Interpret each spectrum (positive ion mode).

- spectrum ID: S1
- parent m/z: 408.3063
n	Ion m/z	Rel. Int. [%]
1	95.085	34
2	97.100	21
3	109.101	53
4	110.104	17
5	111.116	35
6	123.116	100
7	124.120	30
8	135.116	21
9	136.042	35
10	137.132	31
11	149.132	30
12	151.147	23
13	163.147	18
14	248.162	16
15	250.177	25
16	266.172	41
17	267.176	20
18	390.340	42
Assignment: Low-mass fragments fit 163.147 C12H19+, 151.147 C11H19+, 149.132 C11H17+, 137.132 C10H17+, 135.116 C10H15+, 123.116 C9H15+, 111.116 C8H15+, 109.101 C8H13+, 97.100 C7H13+, 95.085 C7H11+. No confident formula. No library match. It comes off at 1603 s.

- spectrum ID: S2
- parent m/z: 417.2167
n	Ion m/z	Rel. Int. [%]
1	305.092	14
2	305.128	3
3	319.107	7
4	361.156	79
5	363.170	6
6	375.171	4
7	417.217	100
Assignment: Losses from the precursor: C4H8 to 361.156. Candidate ion formulas, none certain: C24H34O4P+ 0.75. Top candidate: [M+H]+ of C24H33O4P. If C24H34O4P+: assigned ions: 375.171 C21H28O4P+, 363.170 C20H28O4P+, 361.156 C20H26O4P+, 319.107 C17H20O4P+, 305.128 C17H22O3P+, 305.092 C16H18O4P+. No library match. It comes off at 1606 s.

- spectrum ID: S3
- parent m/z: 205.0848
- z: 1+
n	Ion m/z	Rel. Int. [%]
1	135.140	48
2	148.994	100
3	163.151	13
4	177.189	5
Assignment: Ion formula probably C12H13O3+. Some main peaks are unassigned, so the spectrum may be mixed. It comes off at 1609 s.

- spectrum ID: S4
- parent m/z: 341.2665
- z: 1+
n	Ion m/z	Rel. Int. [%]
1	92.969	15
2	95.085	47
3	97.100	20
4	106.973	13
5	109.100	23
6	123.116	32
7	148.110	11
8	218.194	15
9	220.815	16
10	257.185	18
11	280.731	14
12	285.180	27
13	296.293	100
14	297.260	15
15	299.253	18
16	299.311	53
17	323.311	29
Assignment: Ion formula probably C20H37O4+. Another ion of the same compound would help confirm this. It comes off at 1609 s.

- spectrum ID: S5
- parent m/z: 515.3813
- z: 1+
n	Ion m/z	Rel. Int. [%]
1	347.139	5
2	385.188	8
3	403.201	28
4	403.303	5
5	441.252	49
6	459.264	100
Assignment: Ion formula probably C31H51N2O4+. Another ion of the same compound would help confirm this. Some main peaks are unassigned, so the spectrum may be mixed. It comes off at 1616 s.

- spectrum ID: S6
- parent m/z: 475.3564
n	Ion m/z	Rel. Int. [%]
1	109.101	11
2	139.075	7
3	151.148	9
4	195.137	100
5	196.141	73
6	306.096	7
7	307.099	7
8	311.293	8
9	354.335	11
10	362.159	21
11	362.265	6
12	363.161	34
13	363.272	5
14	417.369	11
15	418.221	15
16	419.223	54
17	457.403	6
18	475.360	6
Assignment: Ion formula probably C29H48NO4+. What was isolated is the M+1 isotope of that ion. It comes off at 1618 s.

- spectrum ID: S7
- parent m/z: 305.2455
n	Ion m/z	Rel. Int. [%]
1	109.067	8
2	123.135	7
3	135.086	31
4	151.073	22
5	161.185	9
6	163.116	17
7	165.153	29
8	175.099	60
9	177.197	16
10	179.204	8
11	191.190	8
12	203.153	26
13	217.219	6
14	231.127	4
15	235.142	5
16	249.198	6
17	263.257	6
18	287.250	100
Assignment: The ion is C20H33O2+. This scan alone may not settle the call. Some main peaks are unassigned, so the spectrum may be mixed. It comes off at 1621 s.

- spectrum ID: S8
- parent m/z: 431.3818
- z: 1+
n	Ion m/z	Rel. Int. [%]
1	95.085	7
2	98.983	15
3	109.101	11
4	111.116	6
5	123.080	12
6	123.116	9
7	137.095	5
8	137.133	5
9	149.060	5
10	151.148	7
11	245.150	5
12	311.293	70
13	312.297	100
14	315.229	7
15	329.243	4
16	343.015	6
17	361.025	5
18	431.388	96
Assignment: Low-mass fragments fit 123.116 C9H15+, 123.080 C8H11O+, 111.116 C8H15+, 109.101 C8H13+, 95.085 C7H11+. No confident formula. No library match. It comes off at 1622 s.

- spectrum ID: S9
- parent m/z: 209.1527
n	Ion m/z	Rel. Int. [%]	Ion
1	93.069	2	C7H9+
2	95.085	9	C7H11+
3	97.064	2	C6H9O+
4	100.112	4
5	107.085	5	C8H11+
6	109.101	3	C8H13+
7	121.100	2	C9H13+ (loss of C4H8O2)
8	131.085	3	C10H11+ (loss of C3H10O2)
9	139.122	2
10	147.116	3	C11H15+ (loss of C2H6O2)
11	149.023	4
12	149.095	1	C10H13O+ (loss of C3H8O)
13	149.132	7	C11H17+ (loss of C2H4O2)
14	163.147	5	C12H19+ (loss of CH2O2)
15	173.132	12	C13H17+ (loss of 2 H2O)
16	182.190	5
17	191.142	13	C13H19O+ (loss of H2O)
18	209.153	100	precursor
Assignment: Ion C13H21O2+, likely [M+H]+ of C13H20O2; structure open. It comes off at 1623 s.

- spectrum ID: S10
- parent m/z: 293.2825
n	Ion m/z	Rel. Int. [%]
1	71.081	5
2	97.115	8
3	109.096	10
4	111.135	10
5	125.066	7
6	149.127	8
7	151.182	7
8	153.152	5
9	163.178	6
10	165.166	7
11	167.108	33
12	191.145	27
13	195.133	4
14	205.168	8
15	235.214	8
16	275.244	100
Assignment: The ion is C20H37O+. This scan alone may not settle the call. Some main peaks are unassigned, so the spectrum may be mixed. It comes off at 1626 s.

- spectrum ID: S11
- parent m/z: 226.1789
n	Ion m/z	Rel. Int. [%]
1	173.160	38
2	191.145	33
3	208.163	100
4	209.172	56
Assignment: The ion is C13H24NO2+. This scan alone may not settle the call. Some main peaks are unassigned, so the spectrum may be mixed. It comes off at 1631 s.

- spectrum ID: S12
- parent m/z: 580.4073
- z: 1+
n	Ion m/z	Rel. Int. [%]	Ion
1	440.288	10	C26H38N3O3+
2	496.350	100	C30H46N3O3+ (loss of C5H8O)
3	580.407	14	precursor
Assignment: Ion formula probably C35H54N3O4+. It comes off at 1647 s.

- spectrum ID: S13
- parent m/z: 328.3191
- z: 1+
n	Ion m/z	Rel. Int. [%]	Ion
1	95.085	10	C7H11+
2	97.100	6	C7H13+
3	109.101	7	C8H13+
4	267.267	5	C18H35O+ (loss of C2H7NO)
5	310.309	29	C20H40NO+ (loss of H2O)
6	311.293	82	C20H39O2+ (loss of NH3)
7	328.320	100	precursor
Assignment: [M+H]+ of C20H41NO2; probably NAE 18:0, CCCCCCCCCCCCCCCCCC(=O)NCCO or a near isomer. Class: Organonitrogen compounds. It comes off at 1660 s.
Ranked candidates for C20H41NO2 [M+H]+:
  NAE 18:0, CCCCCCCCCCCCCCCCCC(=O)NCCO (70%)
  not listed (30%)

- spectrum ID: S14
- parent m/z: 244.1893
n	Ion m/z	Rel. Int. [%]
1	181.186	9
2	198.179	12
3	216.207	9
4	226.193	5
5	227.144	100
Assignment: Ion formula probably C13H26NO3+. Some main peaks are unassigned, so the spectrum may be mixed. It comes off at 1664 s.

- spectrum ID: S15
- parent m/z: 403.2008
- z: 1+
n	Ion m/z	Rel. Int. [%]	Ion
1	291.077	25	C15H16O4P+
2	347.139	76	C19H24O4P+ (loss of C4H8)
3	403.201	100	precursor
Assignment: Ion formula probably C23H32O4P+. It comes off at 1667 s.
Ranked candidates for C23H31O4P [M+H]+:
  Cc1cc2c(c(C(C)(C)C)c1)OP(=O)(O)Oc1c(cc(C)cc1C(C)(C)C)C2 (46%)
  not listed (54%)

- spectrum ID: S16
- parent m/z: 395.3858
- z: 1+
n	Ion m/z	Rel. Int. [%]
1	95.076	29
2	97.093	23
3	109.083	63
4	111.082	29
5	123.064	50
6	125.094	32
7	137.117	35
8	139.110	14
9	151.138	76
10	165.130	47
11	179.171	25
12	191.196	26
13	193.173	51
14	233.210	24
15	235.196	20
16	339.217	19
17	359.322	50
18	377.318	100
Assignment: The ion is C26H51O2+. This scan alone may not settle the call. Some main peaks are unassigned, so the spectrum may be mixed. It comes off at 1670 s.

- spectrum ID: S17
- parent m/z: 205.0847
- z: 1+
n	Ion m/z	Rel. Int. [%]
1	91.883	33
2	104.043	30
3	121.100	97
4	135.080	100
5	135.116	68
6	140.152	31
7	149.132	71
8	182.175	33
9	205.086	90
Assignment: The ion is C12H13O3+. This scan alone may not settle the call. It comes off at 1676 s.

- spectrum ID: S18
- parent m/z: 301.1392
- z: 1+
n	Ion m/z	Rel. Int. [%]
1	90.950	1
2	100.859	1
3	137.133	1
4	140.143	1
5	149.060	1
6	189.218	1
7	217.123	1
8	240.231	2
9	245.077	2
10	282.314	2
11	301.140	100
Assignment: Ion formula probably C16H22NaO4+. It comes off at 1683 s.

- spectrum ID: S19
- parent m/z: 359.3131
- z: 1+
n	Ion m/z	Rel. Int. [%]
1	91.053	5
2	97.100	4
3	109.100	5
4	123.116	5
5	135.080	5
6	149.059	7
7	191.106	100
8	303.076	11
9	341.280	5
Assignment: The ion is C21H43O4+. This scan alone may not settle the call. It comes off at 1690 s.

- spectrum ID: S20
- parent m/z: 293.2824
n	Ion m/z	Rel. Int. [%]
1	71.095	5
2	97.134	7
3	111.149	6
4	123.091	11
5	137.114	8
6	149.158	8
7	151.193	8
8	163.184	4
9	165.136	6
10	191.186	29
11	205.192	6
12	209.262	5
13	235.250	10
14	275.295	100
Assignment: The ion is C20H37O+. This scan alone may not settle the call. Some main peaks are unassigned, so the spectrum may be mixed. It comes off at 1696 s.

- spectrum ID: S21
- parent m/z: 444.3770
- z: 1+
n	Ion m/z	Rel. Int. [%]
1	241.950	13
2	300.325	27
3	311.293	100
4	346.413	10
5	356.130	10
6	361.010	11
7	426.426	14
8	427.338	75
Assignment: Candidate ion formulas, none certain: C24H50N3O4+ 0.36. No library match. It comes off at 1698 s.

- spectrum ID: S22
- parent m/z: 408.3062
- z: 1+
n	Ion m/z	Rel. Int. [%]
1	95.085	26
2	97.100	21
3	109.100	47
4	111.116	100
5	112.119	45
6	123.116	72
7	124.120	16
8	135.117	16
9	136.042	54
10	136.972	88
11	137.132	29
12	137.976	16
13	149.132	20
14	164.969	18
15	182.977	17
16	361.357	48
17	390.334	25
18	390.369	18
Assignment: Low-mass fragments fit 149.132 C11H17+, 137.132 C10H17+, 135.117 C10H15+, 123.116 C9H15+, 111.116 C8H15+, 109.100 C8H13+, 97.100 C7H13+, 95.085 C7H11+. No confident formula. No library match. It comes off at 1714 s.

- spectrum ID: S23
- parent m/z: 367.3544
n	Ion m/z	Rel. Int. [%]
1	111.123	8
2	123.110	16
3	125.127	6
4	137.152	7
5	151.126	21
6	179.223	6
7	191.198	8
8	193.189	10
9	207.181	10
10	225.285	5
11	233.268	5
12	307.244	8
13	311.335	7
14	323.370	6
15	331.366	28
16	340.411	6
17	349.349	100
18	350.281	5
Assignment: Ion formula probably C24H47O2+. It comes off at 1716 s.

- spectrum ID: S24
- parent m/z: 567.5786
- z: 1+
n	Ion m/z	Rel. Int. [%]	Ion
1	122.916	6
2	123.116	26	C9H15+
3	130.155	5
4	158.934	5
5	194.217	5
6	234.061	6
7	273.733	6
8	284.293	100	C18H38NO+
9	288.264	5
10	298.840	6
11	311.293	55	C20H39O2+
12	312.296	75
13	361.177	5
14	368.349	29	C23H46NO2+
15	374.067	6
16	416.077	5
17	468.955	6
18	476.536	5
Assignment: Ion formula probably C36H75N2O2+. This scan alone may not settle the call. It comes off at 1724 s.

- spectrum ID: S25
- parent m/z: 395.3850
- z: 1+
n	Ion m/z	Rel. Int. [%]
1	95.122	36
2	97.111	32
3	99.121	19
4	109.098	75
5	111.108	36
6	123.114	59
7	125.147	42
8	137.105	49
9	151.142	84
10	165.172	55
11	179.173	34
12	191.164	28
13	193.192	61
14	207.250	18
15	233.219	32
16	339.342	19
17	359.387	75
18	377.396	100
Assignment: The ion is C26H51O2+. This scan alone may not settle the call. Some main peaks are unassigned, so the spectrum may be mixed. It comes off at 1730 s.

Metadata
Organism or sample type: Homo sapiens
MS platform: LTQ Orbitrap Velos
Method: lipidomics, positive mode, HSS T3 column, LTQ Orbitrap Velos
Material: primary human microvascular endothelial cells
Treatment: icMERS-CoV infection
Time: 12 h
Extract: MPLEx chloroform phase (lipids)
Study: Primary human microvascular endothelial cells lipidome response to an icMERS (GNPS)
Keywords: omics, lipidomics, MERS-CoV
Accession: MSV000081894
